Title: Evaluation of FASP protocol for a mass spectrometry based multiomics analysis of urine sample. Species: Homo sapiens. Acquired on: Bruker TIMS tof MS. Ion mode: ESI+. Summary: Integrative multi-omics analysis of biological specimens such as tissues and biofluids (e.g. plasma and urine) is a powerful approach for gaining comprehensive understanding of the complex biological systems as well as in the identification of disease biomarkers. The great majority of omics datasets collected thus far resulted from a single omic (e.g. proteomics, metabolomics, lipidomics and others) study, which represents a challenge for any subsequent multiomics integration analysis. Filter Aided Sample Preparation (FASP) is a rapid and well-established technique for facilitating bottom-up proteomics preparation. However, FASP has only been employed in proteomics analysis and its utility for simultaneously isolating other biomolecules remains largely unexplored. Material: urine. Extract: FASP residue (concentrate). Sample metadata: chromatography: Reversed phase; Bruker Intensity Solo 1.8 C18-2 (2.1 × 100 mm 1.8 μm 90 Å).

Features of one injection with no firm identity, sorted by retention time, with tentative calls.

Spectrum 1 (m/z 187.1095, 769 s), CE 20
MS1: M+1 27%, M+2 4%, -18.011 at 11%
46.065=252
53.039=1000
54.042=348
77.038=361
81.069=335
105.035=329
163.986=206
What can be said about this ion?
C13H15O+; most likely C13H14O as [M+H]+. No structure assigned. This scan alone may not settle the call. (p = 0.74).
Candidates, with the chance of each: 5% 3-Hexenyl benzoate, CCC=CCCOC(=O)c1ccccc1 as [M+H-H2O]+; 5% tetracyclo[6.2.1.13,6.02,7]dodeca-4,9-diene-4-carbaldehyde, O=CC1=CC2CC1C1C3C=CC(C3)C21 as [M+H]+; 3% di(cyclohexa-2,4-dien-1-yl)methanone, O=C(C1C=CC=CC1)C1C=CC=CC1 as [M+H]+; 87% not listed

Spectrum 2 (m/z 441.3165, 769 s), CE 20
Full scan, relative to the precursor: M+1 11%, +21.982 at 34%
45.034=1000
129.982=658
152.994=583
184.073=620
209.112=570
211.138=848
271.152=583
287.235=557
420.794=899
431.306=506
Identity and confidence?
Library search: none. No formula scored well. Fragments with one fitting formula: 45.034 C2H5O+.

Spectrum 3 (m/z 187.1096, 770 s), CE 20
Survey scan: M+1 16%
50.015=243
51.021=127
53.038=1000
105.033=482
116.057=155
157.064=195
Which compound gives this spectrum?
C13H15O+; most likely C13H14O as [M+H]+. No structure assigned. This scan alone may not settle the call. (p = 0.74).
Candidates, with the chance of each: 5% 3-Hexenyl benzoate, CCC=CCCOC(=O)c1ccccc1 as [M+H-H2O]+; 5% tetracyclo[6.2.1.13,6.02,7]dodeca-4,9-diene-4-carbaldehyde, O=CC1=CC2CC1C1C3C=CC(C3)C21 as [M+H]+; 3% di(cyclohexa-2,4-dien-1-yl)methanone, O=C(C1C=CC=CC1)C1C=CC=CC1 as [M+H]+; 87% not listed

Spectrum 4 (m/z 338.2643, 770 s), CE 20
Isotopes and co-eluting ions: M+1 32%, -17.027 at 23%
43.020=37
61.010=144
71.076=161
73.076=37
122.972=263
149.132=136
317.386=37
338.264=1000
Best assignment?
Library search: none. No formula scored well. Fragments with one fitting formula: 73.076 C3H9N2+.

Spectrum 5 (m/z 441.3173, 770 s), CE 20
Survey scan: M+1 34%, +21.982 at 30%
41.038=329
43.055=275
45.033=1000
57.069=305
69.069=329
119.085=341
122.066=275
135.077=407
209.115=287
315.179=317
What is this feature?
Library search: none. No formula scored well. Fragments with one fitting formula: 69.069 C5H9+, 57.069 C4H9+, 45.033 C2H5O+, 41.038 C3H5+.

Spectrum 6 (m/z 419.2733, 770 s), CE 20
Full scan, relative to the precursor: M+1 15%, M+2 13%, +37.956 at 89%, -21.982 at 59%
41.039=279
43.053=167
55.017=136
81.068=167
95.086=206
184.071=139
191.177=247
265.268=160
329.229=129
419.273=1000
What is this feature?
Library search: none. No formula scored well. Fragments with one fitting formula: 55.017 C3H3O+, 41.039 C3H5+.

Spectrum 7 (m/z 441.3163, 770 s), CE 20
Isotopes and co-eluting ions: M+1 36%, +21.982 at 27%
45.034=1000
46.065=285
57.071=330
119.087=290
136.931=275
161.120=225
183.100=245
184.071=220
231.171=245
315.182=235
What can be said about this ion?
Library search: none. No formula scored well. Fragments with one fitting formula: 46.065 C2H8N+.

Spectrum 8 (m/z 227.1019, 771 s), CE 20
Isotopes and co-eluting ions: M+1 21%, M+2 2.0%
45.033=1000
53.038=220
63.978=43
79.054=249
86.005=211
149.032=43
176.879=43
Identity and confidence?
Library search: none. Formula candidates: C8H20O5P+, score 0.23. Fragments with one fitting formula: 79.054 C6H7+, 53.038 C4H5+, 45.033 C2H5O+.

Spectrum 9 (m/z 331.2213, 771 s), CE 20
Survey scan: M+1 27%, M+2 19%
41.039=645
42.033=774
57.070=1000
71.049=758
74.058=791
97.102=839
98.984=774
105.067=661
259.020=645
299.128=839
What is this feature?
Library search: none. No formula scored well. Fragments with one fitting formula: 71.049 C4H7O+.

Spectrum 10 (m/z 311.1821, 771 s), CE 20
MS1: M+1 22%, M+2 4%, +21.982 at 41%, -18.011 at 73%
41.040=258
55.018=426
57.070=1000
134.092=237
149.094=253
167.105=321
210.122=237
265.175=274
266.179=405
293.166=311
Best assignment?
Best ion formula, uncertain: C17H27O5+. This scan alone may not settle the call. (p = 0.71)

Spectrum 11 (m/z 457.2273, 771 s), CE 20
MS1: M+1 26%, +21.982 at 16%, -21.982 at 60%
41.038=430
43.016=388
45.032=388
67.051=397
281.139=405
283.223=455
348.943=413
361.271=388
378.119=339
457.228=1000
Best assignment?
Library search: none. No formula scored well. Fragments with one fitting formula: 41.038 C3H5+.

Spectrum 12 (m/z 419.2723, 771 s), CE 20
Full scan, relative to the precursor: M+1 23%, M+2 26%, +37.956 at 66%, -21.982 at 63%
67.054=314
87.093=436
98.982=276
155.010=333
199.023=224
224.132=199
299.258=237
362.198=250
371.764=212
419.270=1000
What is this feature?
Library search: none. No formula scored well. Fragments with one fitting formula: 67.054 C5H7+.

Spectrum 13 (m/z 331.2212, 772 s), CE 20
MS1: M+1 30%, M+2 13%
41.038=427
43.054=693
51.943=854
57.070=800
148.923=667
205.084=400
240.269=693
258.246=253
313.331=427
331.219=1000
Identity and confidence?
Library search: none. No formula scored well. Fragments with one fitting formula: 57.070 C4H9+, 43.054 C3H7+, 41.038 C3H5+.

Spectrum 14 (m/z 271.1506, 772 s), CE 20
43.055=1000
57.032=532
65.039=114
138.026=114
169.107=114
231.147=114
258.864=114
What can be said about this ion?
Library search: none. No formula scored well. Fragments with one fitting formula: 169.107 C7H13N4O+, 65.039 C5H5+.

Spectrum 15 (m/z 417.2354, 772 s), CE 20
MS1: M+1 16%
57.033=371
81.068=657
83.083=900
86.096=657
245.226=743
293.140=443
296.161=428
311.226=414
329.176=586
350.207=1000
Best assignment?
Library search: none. No formula scored well. Fragments with one fitting formula: 86.096 C5H12N+, 57.033 C3H5O+.

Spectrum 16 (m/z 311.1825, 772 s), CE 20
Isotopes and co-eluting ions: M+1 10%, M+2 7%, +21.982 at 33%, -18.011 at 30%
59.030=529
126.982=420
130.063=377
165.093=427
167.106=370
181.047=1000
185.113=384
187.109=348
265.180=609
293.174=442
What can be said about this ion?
Best ion formula, uncertain: C17H27O5+. This scan alone may not settle the call. Some main peaks are unassigned, so the spectrum may be mixed.

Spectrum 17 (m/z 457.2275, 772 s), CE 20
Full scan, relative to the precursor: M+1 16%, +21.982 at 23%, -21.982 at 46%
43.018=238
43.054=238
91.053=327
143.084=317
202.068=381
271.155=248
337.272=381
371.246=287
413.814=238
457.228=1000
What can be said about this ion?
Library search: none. No formula scored well. Fragments with one fitting formula: 43.054 C3H7+, 43.018 C2H3O+.

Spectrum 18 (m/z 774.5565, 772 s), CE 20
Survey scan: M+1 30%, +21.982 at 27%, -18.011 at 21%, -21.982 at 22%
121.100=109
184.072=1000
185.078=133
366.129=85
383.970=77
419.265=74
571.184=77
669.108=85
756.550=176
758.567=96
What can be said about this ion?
Likely the lipid PC 34:2;O (C42H80NO9P, [M+H]+). (p = 0.74)

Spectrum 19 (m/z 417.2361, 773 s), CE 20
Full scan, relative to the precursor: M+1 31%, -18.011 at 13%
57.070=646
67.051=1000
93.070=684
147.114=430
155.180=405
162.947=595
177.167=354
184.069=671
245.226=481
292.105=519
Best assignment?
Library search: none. No formula scored well. Fragments with one fitting formula: 57.070 C4H9+.

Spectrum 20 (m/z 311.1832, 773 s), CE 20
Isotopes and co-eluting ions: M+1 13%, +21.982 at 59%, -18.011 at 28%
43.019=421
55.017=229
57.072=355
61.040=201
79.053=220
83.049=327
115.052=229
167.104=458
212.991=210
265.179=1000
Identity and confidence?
Best ion formula, uncertain: C17H27O5+. This scan alone may not settle the call.

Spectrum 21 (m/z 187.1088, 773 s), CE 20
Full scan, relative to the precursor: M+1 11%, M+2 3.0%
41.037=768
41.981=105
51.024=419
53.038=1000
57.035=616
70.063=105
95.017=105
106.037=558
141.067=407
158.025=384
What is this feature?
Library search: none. No formula scored well. Precursor loses C2H6O to 141.067. Fragments with one fitting formula: 53.038 C4H5+.

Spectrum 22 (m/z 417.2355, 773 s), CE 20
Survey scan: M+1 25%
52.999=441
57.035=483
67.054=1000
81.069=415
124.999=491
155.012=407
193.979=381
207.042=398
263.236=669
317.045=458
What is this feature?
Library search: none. No formula scored well. Fragments with one fitting formula: 81.069 C6H9+, 67.054 C5H7+.

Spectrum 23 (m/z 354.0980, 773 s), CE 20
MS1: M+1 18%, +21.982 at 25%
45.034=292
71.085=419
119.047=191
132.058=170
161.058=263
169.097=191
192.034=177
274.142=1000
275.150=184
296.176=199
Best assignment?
C16H20NO6S+; most likely C16H19NO6S as [M+H]+. No structure assigned. This scan alone may not settle the call. (p = 0.88)

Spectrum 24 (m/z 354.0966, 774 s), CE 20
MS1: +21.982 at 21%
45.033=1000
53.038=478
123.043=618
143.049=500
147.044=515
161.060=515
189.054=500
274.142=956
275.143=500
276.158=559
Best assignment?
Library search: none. No formula scored well. Precursor loses SO3 to 274.142. Fragments with one fitting formula: 123.043 C7H7O2+, 53.038 C4H5+, 45.033 C2H5O+.

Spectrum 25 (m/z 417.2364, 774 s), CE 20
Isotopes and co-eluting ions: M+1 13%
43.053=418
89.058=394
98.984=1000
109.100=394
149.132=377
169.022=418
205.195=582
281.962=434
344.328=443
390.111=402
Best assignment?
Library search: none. No formula scored well. Fragments with one fitting formula: 149.132 C11H17+, 109.100 C8H13+.

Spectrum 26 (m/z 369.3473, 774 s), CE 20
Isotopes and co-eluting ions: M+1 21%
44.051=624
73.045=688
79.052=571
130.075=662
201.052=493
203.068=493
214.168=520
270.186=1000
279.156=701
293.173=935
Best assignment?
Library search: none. No formula scored well.

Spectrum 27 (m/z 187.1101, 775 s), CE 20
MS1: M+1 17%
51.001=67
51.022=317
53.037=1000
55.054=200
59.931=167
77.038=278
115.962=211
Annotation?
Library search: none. No formula scored well. Fragments with one fitting formula: 77.038 C6H5+, 55.054 C4H7+, 51.022 C4H3+.

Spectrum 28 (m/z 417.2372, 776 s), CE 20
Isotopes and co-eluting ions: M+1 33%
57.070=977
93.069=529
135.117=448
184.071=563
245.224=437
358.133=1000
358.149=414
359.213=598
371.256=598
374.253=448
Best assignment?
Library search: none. No formula scored well. Fragments with one fitting formula: 93.069 C7H9+, 57.070 C4H9+.

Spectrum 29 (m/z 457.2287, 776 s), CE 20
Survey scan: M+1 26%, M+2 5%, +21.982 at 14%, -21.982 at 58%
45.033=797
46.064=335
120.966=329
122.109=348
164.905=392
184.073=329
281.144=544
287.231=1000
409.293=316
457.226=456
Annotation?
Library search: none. No formula scored well. Fragments with one fitting formula: 46.064 C2H8N+, 45.033 C2H5O+.

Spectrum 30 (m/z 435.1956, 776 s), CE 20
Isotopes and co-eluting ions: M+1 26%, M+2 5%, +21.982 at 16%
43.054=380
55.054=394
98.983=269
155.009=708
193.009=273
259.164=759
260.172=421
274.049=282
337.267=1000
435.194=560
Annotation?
Best ion formula, uncertain: C21H32NaO8+. This scan alone may not settle the call. (p = 0.79)

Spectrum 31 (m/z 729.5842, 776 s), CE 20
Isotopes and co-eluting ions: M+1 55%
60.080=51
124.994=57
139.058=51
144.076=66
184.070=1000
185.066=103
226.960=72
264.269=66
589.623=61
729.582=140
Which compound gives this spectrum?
Best ion formula, uncertain: C41H82N2O6P+.

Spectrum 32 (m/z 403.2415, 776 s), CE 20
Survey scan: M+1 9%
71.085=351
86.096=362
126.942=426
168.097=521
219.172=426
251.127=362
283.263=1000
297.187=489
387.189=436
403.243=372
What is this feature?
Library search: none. No formula scored well. Fragments with one fitting formula: 86.096 C5H12N+, 71.085 C5H11+.

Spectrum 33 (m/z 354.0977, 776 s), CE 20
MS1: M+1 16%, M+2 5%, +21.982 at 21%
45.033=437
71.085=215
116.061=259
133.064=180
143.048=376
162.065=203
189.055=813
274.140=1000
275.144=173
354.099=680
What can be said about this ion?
Ion formula C16H20NO6S+; adduct and structure open. This scan alone may not settle the call.

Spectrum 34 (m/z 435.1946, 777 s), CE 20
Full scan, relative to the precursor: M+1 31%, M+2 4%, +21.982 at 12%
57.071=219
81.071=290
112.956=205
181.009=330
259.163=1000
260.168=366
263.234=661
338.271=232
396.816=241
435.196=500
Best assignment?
Best ion formula, uncertain: C21H32NaO8+. Some main peaks are unassigned, so the spectrum may be mixed.
